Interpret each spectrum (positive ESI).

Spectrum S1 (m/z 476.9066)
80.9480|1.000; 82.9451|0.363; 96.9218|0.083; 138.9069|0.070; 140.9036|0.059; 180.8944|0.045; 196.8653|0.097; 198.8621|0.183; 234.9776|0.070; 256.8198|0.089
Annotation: Likely inorganic or metal-containing ion. Estimated probability 0.80. Eluted at 0.6 min.

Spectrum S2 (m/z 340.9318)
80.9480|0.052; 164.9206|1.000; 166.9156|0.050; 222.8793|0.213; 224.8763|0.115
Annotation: Likely inorganic or metal-containing ion. Estimated probability 0.80. Eluted at 0.6 min.

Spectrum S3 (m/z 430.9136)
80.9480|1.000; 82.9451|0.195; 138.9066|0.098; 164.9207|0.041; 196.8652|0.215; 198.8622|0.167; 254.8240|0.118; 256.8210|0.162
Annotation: Likely inorganic or metal-containing ion. Estimated probability 0.80. Eluted at 0.6 min.

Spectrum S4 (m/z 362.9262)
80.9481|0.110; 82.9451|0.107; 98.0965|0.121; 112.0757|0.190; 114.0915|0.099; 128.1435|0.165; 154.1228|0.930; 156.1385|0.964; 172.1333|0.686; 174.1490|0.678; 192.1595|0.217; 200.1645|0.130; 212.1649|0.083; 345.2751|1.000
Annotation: Likely inorganic or metal-containing ion. A better scan would help confirm this. Estimated probability 0.78. Eluted at 0.6 min.

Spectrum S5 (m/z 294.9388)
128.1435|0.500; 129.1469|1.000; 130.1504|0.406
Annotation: Likely inorganic or metal-containing ion. A better scan would help confirm this. Estimated probability 0.78. Eluted at 0.6 min.

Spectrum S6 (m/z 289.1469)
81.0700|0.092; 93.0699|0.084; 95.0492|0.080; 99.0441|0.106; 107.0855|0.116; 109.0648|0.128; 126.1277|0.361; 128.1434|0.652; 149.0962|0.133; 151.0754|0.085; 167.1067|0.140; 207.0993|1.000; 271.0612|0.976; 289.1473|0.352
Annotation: Small ions: 109.0648 C7H9O+, 107.0855 C8H11+, 99.0441 C5H7O2+, 95.0492 C6H7O+, 93.0699 C7H9+, 81.0700 C6H9+. No confident formula. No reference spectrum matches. Eluted at 0.7 min.

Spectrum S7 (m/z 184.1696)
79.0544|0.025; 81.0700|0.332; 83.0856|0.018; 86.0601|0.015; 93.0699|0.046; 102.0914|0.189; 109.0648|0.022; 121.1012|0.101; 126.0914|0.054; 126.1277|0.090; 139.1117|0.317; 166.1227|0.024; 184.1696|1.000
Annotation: Ion C11H22NO+, likely [M+H]+ of C11H21NO; structure open. Estimated probability 0.76. Eluted at 0.7 min.
Annotated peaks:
- 184.1696 C11H22NO+ precursor
- 139.1117 C9H15O+ (C2H7N lost)
- 126.1277 C8H16N+ (C3H6O lost)
- 126.0914 C7H12NO+ (C4H10 lost)
- 102.0914 C5H12NO+ (C6H10 lost)
- 93.0699 C7H9+ (C4H13NO lost)
- 86.0601 C4H8NO+ (C7H14 lost)
- 83.0856 C6H11+
- 81.0700 C6H9+
- 79.0544 C6H7+

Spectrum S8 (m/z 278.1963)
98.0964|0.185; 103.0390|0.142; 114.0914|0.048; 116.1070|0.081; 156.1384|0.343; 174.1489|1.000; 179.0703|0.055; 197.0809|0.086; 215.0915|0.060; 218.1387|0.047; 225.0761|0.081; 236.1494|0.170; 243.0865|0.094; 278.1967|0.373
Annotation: Ion C13H28NO5+, likely [M+H]+ of C13H27NO5; structure open. Estimated probability 0.86. Eluted at 0.7 min.
Annotated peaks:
- 278.1967 C13H28NO5+ precursor
- 236.1494 C10H22NO5+ (C3H6 lost)
- 218.1387 C10H20NO4+ (C3H8O lost)
- 174.1489 C9H20NO2+
- 156.1384 C9H18NO+
- 116.1070 C6H14NO+
- 114.0914 C6H12NO+
- 103.0390 C4H7O3+
- 98.0964 C6H12N+

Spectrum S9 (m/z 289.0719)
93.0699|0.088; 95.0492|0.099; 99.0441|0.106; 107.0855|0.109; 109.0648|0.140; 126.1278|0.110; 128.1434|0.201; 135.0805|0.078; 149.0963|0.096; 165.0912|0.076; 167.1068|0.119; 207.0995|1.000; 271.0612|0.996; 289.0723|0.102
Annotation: Ion formula probably C10H18NaO6S+. This ion alone may not settle the call. Estimated probability 0.76. Eluted at 0.7 min.
Annotated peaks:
- 289.0723 C10H18NaO6S+ precursor
- 271.0612 C10H16NaO5S+ (H2O lost)
- 207.0995 C10H16NaO3+ (H2O3S lost)
- 109.0648 C7H9O+
- 107.0855 C8H11+
- 99.0441 C5H7O2+
- 95.0492 C6H7O+
- 93.0699 C7H9+

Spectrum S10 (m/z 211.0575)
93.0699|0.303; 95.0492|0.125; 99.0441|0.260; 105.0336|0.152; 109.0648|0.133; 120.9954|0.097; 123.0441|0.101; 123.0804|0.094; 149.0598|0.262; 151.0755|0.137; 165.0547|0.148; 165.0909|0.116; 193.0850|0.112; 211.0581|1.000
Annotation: Ion C8H12NaO5+, likely [M+Na]+ of C8H12O5; structure open. This ion alone may not settle the call. Estimated probability 0.89. Eluted at 0.7 min.
Annotated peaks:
- 211.0581 C8H12NaO5+ precursor
- 123.0441 C7H7O2+ (CH5NaO3 lost)
- 109.0648 C7H9O+
- 105.0336 C7H5O+
- 99.0441 C5H7O2+
- 95.0492 C6H7O+
- 93.0699 C7H9+

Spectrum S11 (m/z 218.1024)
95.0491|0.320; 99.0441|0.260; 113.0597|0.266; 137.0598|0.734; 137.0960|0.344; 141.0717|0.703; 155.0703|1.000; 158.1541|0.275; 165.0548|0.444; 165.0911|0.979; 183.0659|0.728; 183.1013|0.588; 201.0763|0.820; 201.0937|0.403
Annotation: Ion formula probably C9H16NO5+. Estimated probability 0.69. Eluted at 0.7 min.
Annotated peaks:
- 201.0763 C9H13O5+ (NH3 lost)
- 183.0659 C9H11O4+ (H2O + NH3 lost)
- 165.0548 C9H9O3+ (2 H2O + NH3 lost)
- 155.0703 C8H11O3+ (CH5NO2 lost)
- 137.0598 C8H9O2+ (CH7NO3 lost)
- 113.0597 C6H9O2+
- 99.0441 C5H7O2+
- 95.0491 C6H7O+

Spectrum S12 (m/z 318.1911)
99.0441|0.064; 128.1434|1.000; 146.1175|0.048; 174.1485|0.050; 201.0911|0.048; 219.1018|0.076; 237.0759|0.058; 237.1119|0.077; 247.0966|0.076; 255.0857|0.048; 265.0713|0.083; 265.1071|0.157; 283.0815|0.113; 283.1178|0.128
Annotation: Likely calcium adduct ion: CaC10H31N4O3Na+. Estimated probability 0.57. Eluted at 0.8 min.

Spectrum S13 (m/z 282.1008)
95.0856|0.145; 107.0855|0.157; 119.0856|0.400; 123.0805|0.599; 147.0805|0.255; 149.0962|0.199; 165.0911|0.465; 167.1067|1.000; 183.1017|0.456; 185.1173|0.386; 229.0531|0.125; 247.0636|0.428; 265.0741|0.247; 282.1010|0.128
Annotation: Ion C10H20NO6S+, likely [M+NH4]+ of C10H16O6S; structure open. Estimated probability 0.85. Eluted at 0.8 min.
Annotated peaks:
- 282.1010 C10H20NO6S+ precursor
- 265.0741 C10H17O6S+ (NH3 lost)
- 247.0636 C10H15O5S+ (H2O + NH3 lost)
- 229.0531 C10H13O4S+ (2 H2O + NH3 lost)
- 185.1173 C10H17O3+ (H3NO3S lost)
- 183.1017 C10H15O3+ (H5NO3S lost)
- 147.0805 C10H11O+
- 119.0856 C9H11+
- 107.0855 C8H11+
- 95.0856 C7H11+

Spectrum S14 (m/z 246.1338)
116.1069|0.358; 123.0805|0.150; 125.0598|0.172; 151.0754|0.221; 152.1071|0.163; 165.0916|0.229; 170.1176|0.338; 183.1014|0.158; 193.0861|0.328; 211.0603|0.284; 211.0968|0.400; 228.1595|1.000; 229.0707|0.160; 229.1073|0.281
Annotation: Composition C11H20NO5+; not identified further. Estimated probability 0.98. Eluted at 0.8 min.
Annotated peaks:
- 229.1073 C11H17O5+ (NH3 lost)
- 211.0968 C11H15O4+ (H2O + NH3 lost)
- 193.0861 C11H13O3+ (2 H2O + NH3 lost)
- 183.1014 C10H15O3+ (CH5NO2 lost)
- 170.1176 C9H16NO2+ (C2H4O3 lost)
- 152.1071 C9H14NO+ (C2H6O4 lost)
- 151.0754 C9H11O2+ (C2H9NO3 lost)

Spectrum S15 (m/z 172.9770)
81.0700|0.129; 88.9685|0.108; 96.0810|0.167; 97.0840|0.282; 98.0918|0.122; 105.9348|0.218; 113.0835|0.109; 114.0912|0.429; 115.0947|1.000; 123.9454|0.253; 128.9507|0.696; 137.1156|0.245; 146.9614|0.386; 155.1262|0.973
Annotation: Likely iron adduct ion: FeC4H7NO3+. Estimated probability 0.92. Eluted at 0.9 min.

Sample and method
Source given for the study: environmental samples
Mass spectrometer: Q Exactive
Study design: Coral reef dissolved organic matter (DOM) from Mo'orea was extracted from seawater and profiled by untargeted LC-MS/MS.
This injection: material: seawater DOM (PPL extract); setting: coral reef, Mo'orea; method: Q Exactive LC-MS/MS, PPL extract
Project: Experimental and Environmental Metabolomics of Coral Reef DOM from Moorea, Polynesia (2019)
